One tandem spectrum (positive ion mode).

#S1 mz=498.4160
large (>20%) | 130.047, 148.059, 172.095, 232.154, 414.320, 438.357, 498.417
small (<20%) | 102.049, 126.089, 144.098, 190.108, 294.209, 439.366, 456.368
Best ion formula, uncertain: C29H56NO5+. It comes off at 6.2 min.
Chance of each structure for C29H55NO5 [M+H]+: 0.15 2-(octadecanoylamino)-5-oxo-8-propoxyoctanoic acid, CCCCCCCCCCCCCCCCCC(=O)NC(CCC(=O)CCCOCCC)C(=O)O | 0.07 4-(henicosanoylamino)-4-methylheptanedioic acid, CCCCCCCCCCCCCCCCCCCCC(=O)NC(C)(CCC(=O)O)CCC(=O)O | 0.78 other
Fragment ions: 148.059 C5H10NO4+ | 172.095 C8H14NO3+ | 190.108 C8H16NO4+ | 232.154 C11H22NO4+ | 414.320 C23H44NO5+ | 438.357 C26H48NO4+ | 456.368 C26H50NO5+ | 498.417 precursor

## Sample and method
Source: Homo sapiens
MS platform: maXis
Clinical group: healthy
Material: skin
Project: DrugMetabolism
Repository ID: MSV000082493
